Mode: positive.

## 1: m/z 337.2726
55.054 16 C4H7+
57.034 14 C3H5O+
67.054 35 C5H7+
69.070 31 C5H9+
79.054 8 C6H7+
81.070 48 C6H9+
83.085 21 C6H11+
93.070 14 C7H9+
95.085 44 C7H11+
97.101 13 C7H13+
107.085 10 C8H11+
109.101 23 C8H13+
121.101 9
123.080 8 C8H11O+
123.117 11 C9H15+
133.101 9 C10H13+
229.959 8
231.954 25
240.966 8
297.054 8
315.064 12
337.273 100 C21H37O3+ precursor
Result: A weak lead: MG 18:2, C21H38O4, [M+H-H2O]+. Estimated probability 0.69. Eluted at 8.7 min.

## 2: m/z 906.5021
71.085 39 C5H11+
81.033 10 C5H5O+
81.070 2
97.028 3
99.080 89 C6H11O+
109.028 100 C6H5O2+
110.032 3
115.112 9 C7H15O+
117.091 3
127.039 31 C6H7O3+
139.039 6 C7H7O3+
169.049 30 C8H9O4+
173.153 8 C10H21O2+
225.112 3
285.132 19 C14H21O6+
906.500 15 C44H76NO18+ precursor
Result: Tentative composition C44H76NO18+. Estimated probability 0.69. Eluted at 8.6 min.

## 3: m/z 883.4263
71.085 27 C5H11+
81.033 6 C5H5O+
97.028 3 C5H5O2+
99.044 2 C5H7O2+
99.080 28 C6H11O+
109.028 21 C6H5O2+
127.039 30 C6H7O3+
145.049 3 C6H9O4+
169.049 5 C8H9O4+
187.060 7 C8H11O5+
285.132 2 C14H21O6+
307.114 3 C14H20NaO6+
367.135 3 C16H24NaO8+
423.198 4 C20H32NaO8+
441.208 2 C20H34NaO9+
483.219 4 C22H36NaO10+
651.260 2 C30H44NaO14+
767.342 11 C36H56NaO16+ loss of C6H12O2
768.345 3
823.406 10 C40H64NaO16+ loss of C2H4O2
824.408 3
883.426 100 C42H68NaO18+ precursor
Result: C42H68NaO18+; most likely C42H68O18 as [M+Na]+. No structure assigned. Estimated probability 0.78. Eluted at 8.5 min.

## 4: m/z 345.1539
69.033 5 C4H5O+
71.085 75 C5H11+
81.033 31 C5H5O+
81.070 4 C6H9+
95.049 4 C6H7O+
97.028 7 C5H5O2+
99.044 5 C5H7O2+
99.080 70 C6H11O+
102.091 5
103.039 5 C4H7O3+
109.028 100 C6H5O2+
109.101 6 C8H13+
110.032 4
123.044 6 C7H7O2+
127.039 86 C6H7O3+
139.039 6 C7H7O3+
145.101 5 C11H13+
169.049 15 C8H9O4+ loss of C8H16O4
187.148 6 C14H19+ loss of C2H6O8
229.070 7 C10H13O6+ loss of C6H12O2
285.132 4 C14H21O6+ loss of C2H4O2
327.195 4
Result: Tentative composition C16H25O8+. Estimated probability 0.88. Eluted at 8.6 min.

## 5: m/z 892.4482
71.049 5 C4H7O+
71.085 12 C5H11+
81.033 6 C5H5O+
97.028 6 C5H5O2+
99.080 23 C6H11O+
109.028 100 C6H5O2+
110.032 3
127.039 28 C6H7O3+
139.039 7 C7H7O3+
169.049 27 C8H9O4+
Result: Tentative composition C42H70NO19+. Estimated probability 0.62. Eluted at 8.6 min.

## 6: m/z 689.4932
55.054 1
67.054 2 C5H7+
69.070 2 C5H9+
81.070 3 C6H9+
83.085 1
93.070 1
95.085 3 C7H11+
97.101 1
109.101 2 C8H13+
184.073 1
335.220 1
337.234 1
337.273 5 C21H37O3+
351.213 1
353.229 39 C18H34NaO5+
354.232 4
409.255 10 C21H38NaO6+
410.258 1
689.494 100 C39H70NaO8+ precursor
Result: Tentative composition C39H70NaO8+. Another ion of the same compound would help confirm this. Estimated probability 0.51. Eluted at 8.5 min.

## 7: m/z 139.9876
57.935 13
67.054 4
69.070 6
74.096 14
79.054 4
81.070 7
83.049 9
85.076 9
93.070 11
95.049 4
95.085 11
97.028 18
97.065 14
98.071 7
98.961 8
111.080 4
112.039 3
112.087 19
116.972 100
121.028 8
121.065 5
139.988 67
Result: No confident formula. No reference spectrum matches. Eluted at 8.6 min.

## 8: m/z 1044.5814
101.060 3
107.049 11 C7H7O+
133.065 8 C9H9O+
135.080 100 C9H11O+
136.084 4
147.080 4
161.096 4
173.096 30 C12H13O+
175.111 3
191.106 37 C12H15O2+
267.137 4
285.148 4
309.205 10 C18H29O4+
325.179 22 C21H25O3+
327.195 4
419.220 3
457.236 6 C30H33O4+
475.247 4
593.346 2
609.319 4 C39H45O6+
741.376 4
Result: C63H82NO12+; most likely C63H78O12 as [M+NH4]+. No structure assigned. Estimated probability 0.77. Eluted at 8.6 min.

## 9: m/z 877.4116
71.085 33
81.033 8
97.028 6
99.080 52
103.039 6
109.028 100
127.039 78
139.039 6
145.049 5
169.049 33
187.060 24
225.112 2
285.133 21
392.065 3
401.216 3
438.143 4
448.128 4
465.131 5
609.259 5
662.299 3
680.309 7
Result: Low-mass fragments fit 169.049 C8H9O4+, 139.039 C7H7O3+, 127.039 C6H7O3+, 109.028 C6H5O2+, 103.039 C4H7O3+, 99.080 C6H11O+, 97.028 C5H5O2+, 81.033 C5H5O+, 71.085 C5H11+. No confident formula. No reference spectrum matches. Eluted at 8.5 min.

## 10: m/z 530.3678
81.070 7 C6H9+
135.080 7 C9H11O+
153.054 10 C8H9O3+
161.060 18 C10H9O2+
163.075 39 C10H11O2+
179.070 29 C10H11O3+
181.049 73 C9H9O4+
181.085 13 C10H13O3+
189.054 6 C11H9O3+
191.070 7 C11H11O3+
207.065 45 C11H11O4+
209.080 36 C11H13O4+
225.075 24 C11H13O5+
235.060 26 C12H11O5+
235.132 7 C14H19O3+
253.070 100 C12H13O6+
254.074 6
263.127 34 C15H19O4+
281.138 14 C15H21O5+
309.133 44
383.206 9
439.268 22
Result: C28H52NO8+; most likely C28H48O8 as [M+NH4]+. No structure assigned. Estimated probability 0.87. Eluted at 8.7 min.

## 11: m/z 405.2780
55.054 5 C4H7+
57.070 12 C4H9+
69.070 49 C5H9+
71.085 4 C5H11+
81.070 7 C6H9+
83.085 16 C6H11+
89.060 5
95.085 9 C7H11+
137.132 8 C10H17+
173.096 6 C12H13O+
223.111 9 C16H15O+ loss of C12H22O
225.127 8 C16H17O+ loss of C12H20O
237.127 16 C17H17O+ loss of C11H20O
253.122 4 C17H17O2+ loss of C11H20
263.143 14 C19H19O+ loss of C9H18O
265.122 7 C18H17O2+ loss of C10H20
277.158 20 C20H21O+ loss of C8H16O
279.138 10 C19H19O2+ loss of C9H18
280.145 20 C19H20O2+•
281.153 14 C19H21O2+ loss of C9H16
360.323 7
405.278 100 C28H37O2+ precursor
Result: Tentative composition C28H37O2+. Estimated probability 0.55. Eluted at 8.6 min.

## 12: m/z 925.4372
71.085 18 C5H11+
81.033 5 C5H5O+
97.028 4 C5H5O2+
99.080 24 C6H11O+
109.028 18 C6H5O2+
111.044 2 C6H7O2+
127.039 11 C6H7O3+
141.091 5 C8H13O2+
169.049 3 C8H9O4+
181.083 2 C8H14NaO3+
184.073 2
307.114 2 C14H20NaO6+
367.136 2 C16H24NaO8+
525.229 2 C24H38NaO11+
651.259 3
707.322 2 C34H52NaO14+
767.342 13 C36H56NaO16+ loss of C8H14O3
768.348 3
809.354 4 C38H58NaO17+ loss of C6H12O2
865.415 7 C42H66NaO17+ loss of C2H4O2
866.421 2
925.438 100 C44H70NaO19+ precursor
Result: Tentative composition C44H70NaO19+. Estimated probability 0.69. Eluted at 8.6 min.

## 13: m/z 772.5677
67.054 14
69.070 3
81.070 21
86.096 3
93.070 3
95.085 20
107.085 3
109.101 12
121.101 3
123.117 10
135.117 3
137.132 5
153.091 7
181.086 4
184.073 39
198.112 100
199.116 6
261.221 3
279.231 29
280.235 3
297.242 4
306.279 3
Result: Low-mass fragments fit 123.117 C9H15+, 109.101 C8H13+, 95.085 C7H11+, 81.070 C6H9+, 67.054 C5H7+. No confident formula. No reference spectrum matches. Eluted at 8.7 min.

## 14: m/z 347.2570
69.070 87 C5H9+
81.070 32 C6H9+
83.085 34 C6H11+
93.070 29 C7H9+
95.085 40 C7H11+
107.085 38 C8H11+
109.101 88 C8H13+
119.085 32 C9H11+
121.101 33
123.044 32 C7H7O2+
125.132 23 C9H17+
133.101 27 C10H13+
141.054 35 C7H9O3+
145.101 33 C11H13+
147.117 39 C11H15+
149.132 97 C11H17+ loss of C11H18O3
187.148 23 C14H19+ loss of C8H16O3
189.164 46 C14H21+ loss of C8H14O3
191.106 38 C12H15O2+ loss of C10H20O
311.199 27
315.231 100 C21H31O2+ loss of CH4O
329.210 86
Result: C22H35O3+; most likely C22H34O3 as [M+H]+. No structure assigned. Estimated probability 0.81. Eluted at 8.5 min.
Ranked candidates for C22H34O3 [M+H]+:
- Volemolide, COC12CCC3(C)C(CCC3C(C)C=CC(C)C(C)C)C1=CC(=O)O2: 43%
- COC(=O)C1=CC(=O)CCC2(C)C1CCC2C(C)C=CC(C)C(C)C: 6%
- Demethylincisterol A5, CC(=CC(C)C1CCC2C3=CC(=O)OC3(O)CCC21C)C(C)C(C)C: 4%
- something else: 47%

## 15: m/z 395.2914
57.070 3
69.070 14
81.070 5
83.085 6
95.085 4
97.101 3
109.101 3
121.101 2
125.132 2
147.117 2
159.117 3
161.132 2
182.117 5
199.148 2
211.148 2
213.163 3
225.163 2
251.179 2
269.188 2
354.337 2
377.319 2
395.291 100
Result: Low-mass fragments fit 161.132 C12H17+, 159.117 C12H15+, 147.117 C11H15+, 125.132 C9H17+, 109.101 C8H13+, 97.101 C7H13+, 95.085 C7H11+, 83.085 C6H11+, 81.070 C6H9+, 69.070 C5H9+, 57.070 C4H9+. No confident formula. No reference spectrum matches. Eluted at 8.6 min.

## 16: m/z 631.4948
67.054 74 C5H7+
69.070 49 C5H9+
71.086 43 C5H11+
81.070 100 C6H9+
83.085 33 C6H11+
93.070 47 C7H9+
95.085 79 C7H11+
99.080 43 C6H11O+
105.070 26 C8H9+
107.085 40 C8H11+
109.101 48 C8H13+
119.085 26 C9H11+
121.101 37
133.101 27 C10H13+
135.117 31 C10H15+
147.117 29 C11H15+
179.143 29 C12H19O+
277.216 79 C18H29O2+
337.273 50 C21H37O3+
351.252 38 C21H35O4+
353.229 33
613.482 61 C39H65O5+ loss of H2O
Result: Tentative composition C39H67O6+. Eluted at 8.6 min.

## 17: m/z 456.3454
69.071 17 C5H9+
81.071 12 C6H9+
95.085 10 C7H11+
97.065 6 C6H9O+
99.080 8 C6H11O+
107.085 7 C8H11+
109.101 9 C8H13+
115.075 10 C6H11O2+
121.101 8
125.096 7 C8H13O+
135.117 6 C10H15+
161.132 7 C12H17+
213.163 6 C16H21+
253.195 20 C19H25+
271.205 23 C19H27O+ loss of C10H19NO2
283.242 19 C21H31+ loss of C8H15NO3
301.252 6 C21H33O+ loss of C8H13NO2
379.299 7 C27H39O+ loss of C2H7NO2
397.309 26 C27H41O2+ loss of C2H5NO
415.320 100 C27H43O3+ loss of C2H3N
416.323 19
456.346 29 C29H46NO3+ precursor
Result: Tentative composition C29H46NO3+. Estimated probability 0.55. Eluted at 8.7 min.

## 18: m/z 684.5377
60.045 15 C2H6NO+
67.054 30 C5H7+
69.070 14 C5H9+
81.070 37 C6H9+
83.085 15 C6H11+
93.070 16 C7H9+
95.085 29 C7H11+
107.085 13 C8H11+
109.101 30 C8H13+
121.101 12
133.101 10 C10H13+
149.132 12 C11H17+
173.117 10 C9H17O3+
229.143 35 C12H21O4+
269.174 22 C15H25O4+
277.216 13 C18H29O2+
282.279 16 C18H36NO+
337.273 100 C21H37O3+
338.276 11
491.372 24
531.403 30
666.637 11
Result: Tentative composition C39H74NO8+. This scan alone may not settle the call. Estimated probability 0.72. Eluted at 8.6 min.

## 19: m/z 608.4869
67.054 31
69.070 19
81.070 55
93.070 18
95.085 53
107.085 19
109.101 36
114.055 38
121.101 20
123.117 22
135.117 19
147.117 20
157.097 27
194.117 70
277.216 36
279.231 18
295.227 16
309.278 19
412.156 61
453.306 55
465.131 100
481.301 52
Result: Low-mass fragments fit 157.097 C7H13N2O2+, 147.117 C11H15+, 135.117 C10H15+, 123.117 C9H15+, 114.055 C5H8NO2+, 109.101 C8H13+, 107.085 C8H11+, 95.085 C7H11+, 93.070 C7H9+, 81.070 C6H9+, 69.070 C5H9+, 67.054 C5H7+. No confident formula. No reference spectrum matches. Eluted at 8.7 min.

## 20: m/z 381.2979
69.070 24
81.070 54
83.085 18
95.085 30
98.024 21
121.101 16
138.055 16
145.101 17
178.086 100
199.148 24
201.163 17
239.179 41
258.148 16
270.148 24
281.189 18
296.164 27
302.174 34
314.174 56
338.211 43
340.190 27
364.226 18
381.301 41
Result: Tentative composition C23H41O4+. This scan alone may not settle the call. Much of the strong signal is not assigned to this ion. Eluted at 8.7 min.

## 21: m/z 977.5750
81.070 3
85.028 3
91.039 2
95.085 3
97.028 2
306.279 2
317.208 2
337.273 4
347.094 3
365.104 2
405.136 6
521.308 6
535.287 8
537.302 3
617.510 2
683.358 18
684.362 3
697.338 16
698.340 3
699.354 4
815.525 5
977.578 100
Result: Neutral losses: C6H10O5 to 815.525. Low-mass fragments fit 97.028 C5H5O2+, 95.085 C7H11+, 91.039 C3H7O3+, 85.028 C4H5O2+, 81.070 C6H9+. No confident formula. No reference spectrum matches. Eluted at 8.7 min.

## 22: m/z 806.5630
67.054 8 C5H7+
69.070 7 C5H9+
71.073 4
81.070 10 C6H9+
83.085 5 C6H11+
86.096 43 C5H12N+
93.070 3
95.085 10 C7H11+
97.101 4
107.085 3
109.101 5 C8H13+
121.101 4
135.117 3
146.981 100 C2H5NaO4P+
184.073 41
188.008 5 C4H8NNaO4P+
601.517 10
623.499 32
624.502 9
747.491 20 C41H73NaO8P+ loss of C3H9N
748.493 7
806.564 27 C44H82NNaO8P+ precursor
Result: C44H82NNaO8P+; most likely C44H82NO8P as [M+Na]+. No structure assigned. Likely class: Glycerophospholipids. Estimated probability 0.84. Eluted at 8.6 min.

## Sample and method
Sample origin: Alternaria
MS platform: Q Exactive
Preparation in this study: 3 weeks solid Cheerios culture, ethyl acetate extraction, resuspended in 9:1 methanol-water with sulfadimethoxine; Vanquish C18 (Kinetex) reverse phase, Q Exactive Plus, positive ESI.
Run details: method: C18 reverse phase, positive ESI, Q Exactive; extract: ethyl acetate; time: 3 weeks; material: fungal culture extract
Project: Chemical and Genetic Fungal Diversity
Tags: LCMS, ALTERNARIA
MassIVE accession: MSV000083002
